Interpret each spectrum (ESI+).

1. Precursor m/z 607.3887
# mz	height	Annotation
383.140	59	C22H24O4P+
439.202	366	C26H32O4P+ (C12H24 lost)
495.265	999	C30H40O4P+ (C8H16 lost)
551.328	138	C34H48O4P+ (C4H8 lost)
ID: Ion C38H56O4P+, likely [M+H]+ of C38H55O4P; structure open. Class: Organic phosphoric acids and derivatives. Estimated probability 0.88. RT = 21.6 min.
Ranked candidates for C38H55O4P [M+H]+: CC(C)(C)c1ccc(OP(=O)(Oc2ccc(C(C)(C)C)cc2C(C)(C)C)Oc2ccc(C(C)(C)C)cc2C(C)(C)C)cc1 (in silico) (0.16); (2-tert-butylphenyl) bis(2,4-ditert-butylphenyl) phosphate, CC(C)(C)c1ccc(OP(=O)(Oc2ccccc2C(C)(C)C)Oc2ccc(C(C)(C)C)cc2C(C)(C)C)c(C(C)(C)C)c1 (0.04); not listed (0.80)

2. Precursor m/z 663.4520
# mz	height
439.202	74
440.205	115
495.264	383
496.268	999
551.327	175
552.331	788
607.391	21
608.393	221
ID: Ion formula C42H64O4P+; adduct and structure open. Some main peaks are unassigned, so the spectrum may be mixed. RT = 21.7 min

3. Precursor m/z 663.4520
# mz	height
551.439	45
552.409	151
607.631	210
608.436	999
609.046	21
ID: Ion formula C42H64O4P+; adduct and structure open. A better scan would help confirm this. RT = 21.7 min

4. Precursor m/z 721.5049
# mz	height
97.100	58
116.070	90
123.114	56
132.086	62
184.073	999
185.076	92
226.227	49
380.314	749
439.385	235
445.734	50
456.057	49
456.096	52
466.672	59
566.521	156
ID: By mass alone: 116.070 C5H10NO2+, 97.100 C7H13+. RT = 21.7 min

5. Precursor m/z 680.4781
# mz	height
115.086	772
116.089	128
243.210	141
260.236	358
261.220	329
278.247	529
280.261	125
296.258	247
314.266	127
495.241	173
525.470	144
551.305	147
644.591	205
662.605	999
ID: By mass alone: 115.086 C5H11N2O+. RT = 21.8 min

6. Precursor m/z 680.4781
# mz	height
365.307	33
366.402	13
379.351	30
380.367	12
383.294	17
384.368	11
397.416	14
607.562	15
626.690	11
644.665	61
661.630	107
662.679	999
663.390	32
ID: Tentative composition C42H67NO4P+. Another ion of the same compound would help confirm this. Some main peaks are unassigned, so the spectrum may be mixed. RT = 21.8 min

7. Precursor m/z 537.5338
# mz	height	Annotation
253.264	64	C16H33N2+
254.247	222	C16H32NO+
271.274	107	C16H35N2O+
281.295	288	C18H37N2+
282.279	999	C18H36NO+
299.305	482	C18H39N2O+
309.326	65	C20H41N2+
310.310	229	C20H40NO+
327.336	99	C20H43N2O+
519.525	12
537.535	44	precursor
ID: [M+H]+ of C34H68N2O2; a weak lead is N-[2-(hexadecanoylamino)ethyl]hexadecanamide, CCCCCCCCCCCCCCCC(=O)NCCNC(=O)CCCCCCCCCCCCCCC or something close to it. Class: Fatty Acyls. Estimated probability 0.57. RT = 21.8 min.
Ranked candidates for C34H68N2O2 [M+H]+: N-[2-(hexadecanoylamino)ethyl]hexadecanamide, CCCCCCCCCCCCCCCC(=O)NCCNC(=O)CCCCCCCCCCCCCCC (0.57); CCCCCCCCCCCCCCCCCC(=O)NCCNC(=O)CCCCCCCCCCCCC (in silico) (0.04); not listed (0.39)

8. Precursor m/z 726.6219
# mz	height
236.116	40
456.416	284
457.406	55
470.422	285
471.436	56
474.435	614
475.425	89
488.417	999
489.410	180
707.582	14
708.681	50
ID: Ion formula C43H84NO7+; adduct and structure open. A better scan would help confirm this. RT = 21.9 min

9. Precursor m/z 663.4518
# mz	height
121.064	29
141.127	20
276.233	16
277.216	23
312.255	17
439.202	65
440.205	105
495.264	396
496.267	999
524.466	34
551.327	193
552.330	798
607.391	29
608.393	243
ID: Ion formula C42H64O4P+; adduct and structure open. Some main peaks are unassigned, so the spectrum may be mixed. RT = 21.9 min

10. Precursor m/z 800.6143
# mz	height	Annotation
184.027	999	C8H9O3P+•
339.343	17
522.436	15
603.659	16
621.666	17
782.778	46
ID: Tentative composition C45H87NO8P+. A better scan would help confirm this. Estimated probability 0.84. RT = 22.0 min

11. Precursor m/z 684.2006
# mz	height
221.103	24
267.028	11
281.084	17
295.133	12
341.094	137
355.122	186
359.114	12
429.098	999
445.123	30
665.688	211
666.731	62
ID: Reads as siloxane background ion. A better scan would help confirm this. Estimated probability 0.93. RT = 22.0 min

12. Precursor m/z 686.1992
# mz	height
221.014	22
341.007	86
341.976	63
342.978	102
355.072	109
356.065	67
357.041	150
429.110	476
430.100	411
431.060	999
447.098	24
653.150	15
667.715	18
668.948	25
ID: Reads as siloxane background ion. A better scan would help confirm this. Estimated probability 0.93. RT = 22.0 min

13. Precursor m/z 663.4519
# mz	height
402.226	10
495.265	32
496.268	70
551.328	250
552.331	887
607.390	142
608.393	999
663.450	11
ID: Ion C42H64O4P+, likely [M+H]+ of C42H63O4P; structure open. RT = 22.1 min

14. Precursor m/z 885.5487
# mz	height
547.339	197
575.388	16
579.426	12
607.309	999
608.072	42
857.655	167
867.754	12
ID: Tentative composition C55H73N4O6+. A better scan would help confirm this. RT = 22.1 min

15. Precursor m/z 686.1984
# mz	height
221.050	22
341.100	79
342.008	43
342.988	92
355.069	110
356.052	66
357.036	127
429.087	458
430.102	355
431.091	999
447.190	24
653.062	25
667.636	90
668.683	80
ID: Reads as siloxane background ion. A better scan would help confirm this. Estimated probability 0.93. RT = 22.2 min

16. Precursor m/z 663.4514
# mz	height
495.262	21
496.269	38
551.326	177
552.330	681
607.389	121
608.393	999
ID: Ion C42H64O4P+, likely [M+H]+ of C42H63O4P; structure open. RT = 22.3 min

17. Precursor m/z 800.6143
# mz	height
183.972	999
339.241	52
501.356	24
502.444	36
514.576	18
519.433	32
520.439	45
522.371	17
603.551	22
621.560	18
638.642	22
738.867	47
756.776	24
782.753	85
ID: Tentative composition C45H87NO8P+. A better scan would help confirm this. Some main peaks are unassigned, so the spectrum may be mixed. RT = 22.3 min

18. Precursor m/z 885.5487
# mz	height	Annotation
547.232	999	C33H31N4O4+
575.222	17
579.258	147	C34H35N4O5+
606.245	374	C35H34N4O6+•
607.253	830	C35H35N4O6+
825.526	22
857.555	87	C54H73N4O5+ (CO lost)
885.549	124	precursor
ID: [M+H]+ of C55H72N4O6; a weak lead is Pheophytin-b, C=Cc1c(C)c2cc3nc(c4c5[nH]c(cc6nc(cc1[nH]2)C(C=O)=C6CC)c(C)c5C(=O)C4C(=O)OC)C(CCC(=O)OCC=C(C)CCCC(C)CCCC(C)CCCC(C)C)C3C or something close to it. Estimated probability 0.67. RT = 22.3 min.
Ranked candidates for C55H72N4O6 [M+H]+: Pheophytin-b, C=Cc1c(C)c2cc3nc(c4c5[nH]c(cc6nc(cc1[nH]2)C(C=O)=C6CC)c(C)c5C(=O)C4C(=O)OC)C(CCC(=O)OCC=C(C)CCCC(C)CCCC(C)CCCC(C)C)C3C (0.67); not listed (0.33)

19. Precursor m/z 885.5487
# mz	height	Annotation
547.307	185
575.263	13
579.363	12
607.300	999	C37H41N3O5+•
608.112	41
857.626	176
867.750	19
ID: [M+H]+ of C55H72N4O6; a weak lead is Pheophytin-b, C=Cc1c(C)c2cc3nc(c4c5[nH]c(cc6nc(cc1[nH]2)C(C=O)=C6CC)c(C)c5C(=O)C4C(=O)OC)C(CCC(=O)OCC=C(C)CCCC(C)CCCC(C)CCCC(C)C)C3C or something close to it. A better scan would help confirm this. Estimated probability 0.61. RT = 22.3 min.
Ranked candidates for C55H72N4O6 [M+H]+: Pheophytin-b, C=Cc1c(C)c2cc3nc(c4c5[nH]c(cc6nc(cc1[nH]2)C(C=O)=C6CC)c(C)c5C(=O)C4C(=O)OC)C(CCC(=O)OCC=C(C)CCCC(C)CCCC(C)CCCC(C)C)C3C (0.61); not listed (0.39)

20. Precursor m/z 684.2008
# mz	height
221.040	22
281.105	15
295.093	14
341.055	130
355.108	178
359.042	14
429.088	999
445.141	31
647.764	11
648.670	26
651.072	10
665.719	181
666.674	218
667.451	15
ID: Reads as siloxane background ion. A better scan would help confirm this. Estimated probability 0.93. RT = 22.3 min

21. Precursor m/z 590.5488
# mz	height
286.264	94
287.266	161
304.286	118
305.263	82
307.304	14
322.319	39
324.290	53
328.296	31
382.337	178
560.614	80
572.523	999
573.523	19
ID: Ion formula C38H72NO3+; adduct and structure open. A better scan would help confirm this. Some main peaks are unassigned, so the spectrum may be mixed. RT = 22.3 min

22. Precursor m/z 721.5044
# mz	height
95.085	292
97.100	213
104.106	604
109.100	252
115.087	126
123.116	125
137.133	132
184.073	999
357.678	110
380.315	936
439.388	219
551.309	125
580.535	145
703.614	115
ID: By mass alone: 123.116 C9H15+, 109.100 C8H13+, 104.106 C5H14NO+, 97.100 C7H13+, 95.085 C7H11+. RT = 22.3 min

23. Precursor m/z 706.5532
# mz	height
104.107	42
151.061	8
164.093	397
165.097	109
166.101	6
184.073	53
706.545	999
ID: By mass alone: 164.093 C7H10N5+, 104.107 C5H14NO+. RT = 22.3 min

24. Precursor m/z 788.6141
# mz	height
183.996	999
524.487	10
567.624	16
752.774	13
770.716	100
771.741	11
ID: Tentative composition C44H87NO8P+. RT = 22.3 min

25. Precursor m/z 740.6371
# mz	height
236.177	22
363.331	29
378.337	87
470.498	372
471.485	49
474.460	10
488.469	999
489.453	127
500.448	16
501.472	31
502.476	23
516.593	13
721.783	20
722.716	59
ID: Ion formula C44H86NO7+; adduct and structure open. A better scan would help confirm this. RT = 22.4 min

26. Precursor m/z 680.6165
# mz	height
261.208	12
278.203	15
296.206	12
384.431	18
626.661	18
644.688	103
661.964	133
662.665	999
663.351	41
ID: Reads as inorganic or metal-containing ion. Estimated probability 0.80. RT = 22.4 min

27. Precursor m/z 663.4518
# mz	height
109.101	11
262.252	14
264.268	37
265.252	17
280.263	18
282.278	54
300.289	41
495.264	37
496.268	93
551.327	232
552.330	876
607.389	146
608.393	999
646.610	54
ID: Ion C42H64O4P+, likely [M+H]+ of C42H63O4P; structure open. RT = 22.4 min

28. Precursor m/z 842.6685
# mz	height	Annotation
131.944	59
146.117	124	C7H16NO2+
184.072	185	C9H12O4+•
212.009	48
280.262	92	C18H34NO+
334.238	59
352.255	59
395.953	46
602.482	60
657.874	47
662.600	130	C46H78O2+•
798.679	803	C47H92NO8+ (CO2 lost)
827.076	46
842.671	999	precursor
ID: Ion C48H92NO10+, likely [M+H]+ of C48H91NO10; structure open. Estimated probability 0.77. RT = 22.5 min

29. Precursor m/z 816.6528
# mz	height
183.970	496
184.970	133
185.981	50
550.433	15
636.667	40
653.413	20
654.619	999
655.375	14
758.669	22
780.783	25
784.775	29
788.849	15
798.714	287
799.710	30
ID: Tentative composition C46H90NO10+. A better scan would help confirm this. RT = 22.5 min

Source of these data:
Source given for the study: soil microbial community
Acquired on: LTQ Orbitrap Velos Pro
Preparation in this study: Soil extracted with MPLEx (chloroform/methanol/water); lipid layer analysed by reversed-phase LC-MS/MS (CSH C18, 34 min gradient) on an LTQ Orbitrap Velos Pro, positive mode, HCD and CID.
Material: arid grassland soil
Time: 0 min after wet-up
Treatment: dry soil, no rewetting
Method: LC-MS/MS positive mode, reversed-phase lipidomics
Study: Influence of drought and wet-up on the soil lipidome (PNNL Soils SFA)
